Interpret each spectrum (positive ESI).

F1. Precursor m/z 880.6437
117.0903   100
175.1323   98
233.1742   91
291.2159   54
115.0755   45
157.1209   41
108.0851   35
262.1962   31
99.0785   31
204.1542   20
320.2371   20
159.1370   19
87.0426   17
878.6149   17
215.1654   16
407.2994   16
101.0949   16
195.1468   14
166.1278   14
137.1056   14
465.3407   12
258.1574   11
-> Low-mass fragments fit 115.0755 C6H11O2+. No confident formula. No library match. Retention time: 560 s.

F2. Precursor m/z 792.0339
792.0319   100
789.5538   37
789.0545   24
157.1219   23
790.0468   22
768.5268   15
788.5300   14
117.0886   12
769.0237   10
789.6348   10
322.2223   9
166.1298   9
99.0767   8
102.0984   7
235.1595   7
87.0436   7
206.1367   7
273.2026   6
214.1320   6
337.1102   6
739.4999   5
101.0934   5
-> Low-mass fragments fit 157.1219 C9H17O2+, 87.0436 C4H7O2+. No confident formula. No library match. Retention time: 567 s.

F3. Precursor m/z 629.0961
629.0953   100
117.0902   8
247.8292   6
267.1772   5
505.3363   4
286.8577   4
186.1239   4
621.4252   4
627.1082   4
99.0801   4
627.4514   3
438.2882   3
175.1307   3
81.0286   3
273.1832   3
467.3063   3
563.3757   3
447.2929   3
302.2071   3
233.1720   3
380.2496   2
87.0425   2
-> Low-mass fragments fit 99.0801 C6H11O+. No confident formula. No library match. Retention time: 571 s.

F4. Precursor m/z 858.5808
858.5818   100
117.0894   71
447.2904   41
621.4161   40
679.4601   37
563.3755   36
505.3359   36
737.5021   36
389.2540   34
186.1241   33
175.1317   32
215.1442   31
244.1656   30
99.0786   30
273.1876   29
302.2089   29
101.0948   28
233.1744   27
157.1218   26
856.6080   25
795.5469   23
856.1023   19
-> Low-mass fragments fit 157.1218 C9H17O2+. No confident formula. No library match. Retention time: 552 s.

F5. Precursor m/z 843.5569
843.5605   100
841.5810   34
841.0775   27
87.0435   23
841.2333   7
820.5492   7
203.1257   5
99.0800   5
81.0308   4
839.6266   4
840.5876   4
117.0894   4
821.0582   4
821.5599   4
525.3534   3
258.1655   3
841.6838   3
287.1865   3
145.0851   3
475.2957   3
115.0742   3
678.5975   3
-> Low-mass fragments fit 99.0800 C6H11O+, 87.0435 C4H7O2+. No confident formula. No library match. Retention time: 551 s.

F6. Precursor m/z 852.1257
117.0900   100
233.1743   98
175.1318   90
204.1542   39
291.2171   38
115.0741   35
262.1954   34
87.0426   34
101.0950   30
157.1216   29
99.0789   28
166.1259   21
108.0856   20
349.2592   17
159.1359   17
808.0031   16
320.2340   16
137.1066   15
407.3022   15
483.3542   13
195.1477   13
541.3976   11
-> Low-mass fragments fit 157.1216 C9H17O2+, 137.1066 C8H13N2+. No confident formula. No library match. Retention time: 550 s.

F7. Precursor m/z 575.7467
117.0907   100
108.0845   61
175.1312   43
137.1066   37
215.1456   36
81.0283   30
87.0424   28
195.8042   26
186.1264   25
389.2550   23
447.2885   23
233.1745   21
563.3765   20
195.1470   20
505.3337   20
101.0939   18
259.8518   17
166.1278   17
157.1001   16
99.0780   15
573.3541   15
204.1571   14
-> Low-mass fragments fit 157.1001 C12H13+, 137.1066 C8H13N2+, 117.0907 C6H13O2+. No confident formula. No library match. Retention time: 550 s.

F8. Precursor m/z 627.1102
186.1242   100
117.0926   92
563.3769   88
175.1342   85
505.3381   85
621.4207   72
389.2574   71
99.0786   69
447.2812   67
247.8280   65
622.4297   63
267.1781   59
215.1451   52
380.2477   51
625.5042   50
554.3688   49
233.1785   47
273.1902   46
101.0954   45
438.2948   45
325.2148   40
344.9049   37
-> Ion formula probably C20H29N4O15P2+. Some main peaks are unassigned, so the spectrum may be mixed. Retention time: 571 s.

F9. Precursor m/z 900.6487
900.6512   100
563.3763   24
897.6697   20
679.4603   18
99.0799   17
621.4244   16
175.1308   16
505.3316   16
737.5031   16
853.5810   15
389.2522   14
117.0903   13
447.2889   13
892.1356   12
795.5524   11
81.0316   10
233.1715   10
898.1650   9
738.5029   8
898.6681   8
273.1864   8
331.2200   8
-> Low-mass fragments fit 99.0799 C6H11O+. No confident formula. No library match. Retention time: 558 s.

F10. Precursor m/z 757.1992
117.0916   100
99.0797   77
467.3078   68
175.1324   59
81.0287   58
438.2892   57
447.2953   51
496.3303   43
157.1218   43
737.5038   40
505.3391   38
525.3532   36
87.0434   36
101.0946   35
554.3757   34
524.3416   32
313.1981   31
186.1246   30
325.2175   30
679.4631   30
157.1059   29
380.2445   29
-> Low-mass fragments fit 157.1218 C9H17O2+, 87.0434 C4H7O2+. No confident formula. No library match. Retention time: 556 s.

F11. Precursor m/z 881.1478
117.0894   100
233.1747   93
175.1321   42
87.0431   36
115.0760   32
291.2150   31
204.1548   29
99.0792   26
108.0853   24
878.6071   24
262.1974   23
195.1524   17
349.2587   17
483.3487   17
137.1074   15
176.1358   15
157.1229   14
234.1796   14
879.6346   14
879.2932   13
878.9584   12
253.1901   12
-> Low-mass fragments fit 137.1074 C8H13N2+, 87.0431 C4H7O2+. No confident formula. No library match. Retention time: 559 s.

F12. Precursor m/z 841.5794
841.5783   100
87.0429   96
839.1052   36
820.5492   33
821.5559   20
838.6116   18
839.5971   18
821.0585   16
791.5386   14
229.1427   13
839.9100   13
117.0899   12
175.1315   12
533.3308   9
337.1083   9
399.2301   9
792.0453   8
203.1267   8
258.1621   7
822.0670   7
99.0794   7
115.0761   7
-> Low-mass fragments fit 87.0429 C4H7O2+. No confident formula. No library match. Retention time: 553 s.

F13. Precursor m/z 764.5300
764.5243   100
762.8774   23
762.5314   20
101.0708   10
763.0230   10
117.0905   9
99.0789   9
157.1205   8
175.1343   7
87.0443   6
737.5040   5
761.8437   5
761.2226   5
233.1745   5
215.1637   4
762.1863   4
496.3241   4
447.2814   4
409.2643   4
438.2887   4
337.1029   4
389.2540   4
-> Low-mass fragments fit 117.0905 C6H13O2+, 101.0708 C4H9N2O+, 87.0443 C4H7O2+. No confident formula. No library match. Retention time: 554 s.

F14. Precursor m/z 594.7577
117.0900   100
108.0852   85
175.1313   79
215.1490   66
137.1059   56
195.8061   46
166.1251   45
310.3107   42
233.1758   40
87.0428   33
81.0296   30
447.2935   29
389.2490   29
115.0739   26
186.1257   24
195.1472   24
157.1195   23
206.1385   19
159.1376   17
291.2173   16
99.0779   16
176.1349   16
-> Low-mass fragments fit 159.1376 C9H19O2+, 137.1059 C8H13N2+, 87.0428 C4H7O2+. No confident formula. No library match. Retention time: 562 s.

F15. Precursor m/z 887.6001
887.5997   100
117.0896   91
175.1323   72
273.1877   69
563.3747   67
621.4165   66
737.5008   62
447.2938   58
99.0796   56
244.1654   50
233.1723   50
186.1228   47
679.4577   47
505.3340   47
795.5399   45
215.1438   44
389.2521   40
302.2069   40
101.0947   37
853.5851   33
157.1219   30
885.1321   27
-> Low-mass fragments fit 157.1219 C9H17O2+. No confident formula. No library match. Retention time: 564 s.

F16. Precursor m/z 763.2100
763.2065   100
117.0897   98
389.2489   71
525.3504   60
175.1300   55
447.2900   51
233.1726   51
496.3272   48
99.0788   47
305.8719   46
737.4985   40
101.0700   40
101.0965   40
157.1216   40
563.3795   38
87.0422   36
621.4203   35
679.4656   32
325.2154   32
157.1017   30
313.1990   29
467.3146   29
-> Low-mass fragments fit 157.1216 C9H17O2+, 101.0700 C4H9N2O+. No confident formula. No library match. Retention time: 565 s.

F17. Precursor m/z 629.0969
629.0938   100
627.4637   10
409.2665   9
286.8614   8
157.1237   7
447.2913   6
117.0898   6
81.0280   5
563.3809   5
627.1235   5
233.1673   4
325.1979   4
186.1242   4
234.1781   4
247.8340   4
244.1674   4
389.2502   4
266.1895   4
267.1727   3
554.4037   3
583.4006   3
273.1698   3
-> Reads as inorganic or metal-containing ion. This scan alone may not settle the call. Retention time: 569 s.

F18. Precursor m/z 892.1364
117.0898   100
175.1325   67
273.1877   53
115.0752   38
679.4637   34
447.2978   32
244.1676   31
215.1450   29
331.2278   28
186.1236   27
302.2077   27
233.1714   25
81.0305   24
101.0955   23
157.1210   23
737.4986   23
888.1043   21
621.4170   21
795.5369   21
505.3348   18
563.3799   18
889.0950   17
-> Low-mass fragments fit 115.0752 C6H11O2+. No confident formula. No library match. Retention time: 558 s.

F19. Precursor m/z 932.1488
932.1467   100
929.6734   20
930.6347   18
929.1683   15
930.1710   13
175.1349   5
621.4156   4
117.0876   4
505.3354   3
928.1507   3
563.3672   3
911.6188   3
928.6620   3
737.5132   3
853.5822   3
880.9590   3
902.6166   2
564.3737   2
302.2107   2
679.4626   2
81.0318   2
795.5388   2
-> No confident formula. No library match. Retention time: 569 s.

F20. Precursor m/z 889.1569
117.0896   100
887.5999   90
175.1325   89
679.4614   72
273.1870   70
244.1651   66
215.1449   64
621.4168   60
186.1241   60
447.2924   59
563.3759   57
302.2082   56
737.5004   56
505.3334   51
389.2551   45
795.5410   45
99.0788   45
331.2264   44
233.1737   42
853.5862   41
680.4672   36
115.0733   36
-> No confident formula. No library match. Retention time: 562 s.

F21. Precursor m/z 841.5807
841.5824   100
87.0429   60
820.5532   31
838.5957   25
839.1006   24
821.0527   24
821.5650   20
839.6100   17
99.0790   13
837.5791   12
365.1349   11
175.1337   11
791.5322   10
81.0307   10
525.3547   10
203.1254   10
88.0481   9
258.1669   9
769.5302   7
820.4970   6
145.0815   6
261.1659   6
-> Low-mass fragments fit 87.0429 C4H7O2+. No confident formula. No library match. Retention time: 552 s.

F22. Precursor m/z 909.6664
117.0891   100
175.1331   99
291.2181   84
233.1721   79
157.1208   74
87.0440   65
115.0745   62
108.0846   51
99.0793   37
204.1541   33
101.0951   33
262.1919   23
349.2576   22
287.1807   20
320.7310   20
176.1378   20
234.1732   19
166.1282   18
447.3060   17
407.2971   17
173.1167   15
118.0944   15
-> Low-mass fragments fit 173.1167 C9H17O3+, 87.0440 C4H7O2+. No confident formula. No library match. Retention time: 574 s.

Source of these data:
Species: Homo sapiens
Mass spectrometer: maXis
Preparation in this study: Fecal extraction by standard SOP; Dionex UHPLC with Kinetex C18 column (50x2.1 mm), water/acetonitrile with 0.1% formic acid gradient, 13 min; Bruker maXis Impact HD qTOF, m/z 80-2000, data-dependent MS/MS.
Material: feces
Data set: Danone fermentation study
Accession: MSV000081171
